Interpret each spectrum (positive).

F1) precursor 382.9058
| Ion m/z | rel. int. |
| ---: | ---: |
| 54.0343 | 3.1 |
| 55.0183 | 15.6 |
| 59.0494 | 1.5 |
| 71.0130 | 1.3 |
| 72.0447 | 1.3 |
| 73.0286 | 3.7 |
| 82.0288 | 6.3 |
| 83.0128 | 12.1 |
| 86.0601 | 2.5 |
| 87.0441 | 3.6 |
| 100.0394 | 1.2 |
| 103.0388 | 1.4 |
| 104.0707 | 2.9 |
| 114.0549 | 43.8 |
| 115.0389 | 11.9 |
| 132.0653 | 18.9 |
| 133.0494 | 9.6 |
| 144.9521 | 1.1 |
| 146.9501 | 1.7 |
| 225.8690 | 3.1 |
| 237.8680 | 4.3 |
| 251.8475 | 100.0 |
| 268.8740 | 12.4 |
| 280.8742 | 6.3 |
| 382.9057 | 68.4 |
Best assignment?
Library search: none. Formula: undetermined. Small ions: 132.0653 C5H10NO3+, 114.0549 C5H8NO2+, 83.0128 C4H3O2+. Retention 4.2 min.

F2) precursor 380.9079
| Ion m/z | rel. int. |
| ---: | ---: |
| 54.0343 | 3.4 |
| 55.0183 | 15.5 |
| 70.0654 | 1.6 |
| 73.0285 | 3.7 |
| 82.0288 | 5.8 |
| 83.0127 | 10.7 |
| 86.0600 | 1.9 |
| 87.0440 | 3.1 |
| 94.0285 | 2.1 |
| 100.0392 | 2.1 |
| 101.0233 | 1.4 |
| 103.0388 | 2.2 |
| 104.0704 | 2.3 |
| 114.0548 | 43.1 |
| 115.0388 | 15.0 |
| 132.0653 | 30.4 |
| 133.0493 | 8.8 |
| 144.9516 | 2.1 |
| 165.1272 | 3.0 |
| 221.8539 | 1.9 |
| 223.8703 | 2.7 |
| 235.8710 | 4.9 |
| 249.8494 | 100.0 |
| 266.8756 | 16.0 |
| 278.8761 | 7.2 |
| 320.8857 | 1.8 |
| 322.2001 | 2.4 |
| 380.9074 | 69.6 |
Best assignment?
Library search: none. Formula: undetermined. Small ions: 132.0653 C5H10NO3+, 115.0388 C5H7O3+, 114.0548 C5H8NO2+. Retention 4.2 min.

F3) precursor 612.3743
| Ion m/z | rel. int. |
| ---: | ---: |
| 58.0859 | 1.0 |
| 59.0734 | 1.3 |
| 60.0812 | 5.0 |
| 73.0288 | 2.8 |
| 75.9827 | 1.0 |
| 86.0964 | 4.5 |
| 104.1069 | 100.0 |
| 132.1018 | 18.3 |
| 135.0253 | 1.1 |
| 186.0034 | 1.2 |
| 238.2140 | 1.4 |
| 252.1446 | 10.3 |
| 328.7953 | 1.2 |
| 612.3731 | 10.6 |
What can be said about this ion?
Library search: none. Formula candidates: C32H54NO10+, score 0.74. Small ions: 132.1018 C6H14NO2+, 104.1069 C5H14NO+, 60.0812 C3H10N+. Possible markers: 104.1069 (choline). Retention 4.3 min.

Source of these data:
Source given for the study: environmental samples
Instrument: Q Exactive
Study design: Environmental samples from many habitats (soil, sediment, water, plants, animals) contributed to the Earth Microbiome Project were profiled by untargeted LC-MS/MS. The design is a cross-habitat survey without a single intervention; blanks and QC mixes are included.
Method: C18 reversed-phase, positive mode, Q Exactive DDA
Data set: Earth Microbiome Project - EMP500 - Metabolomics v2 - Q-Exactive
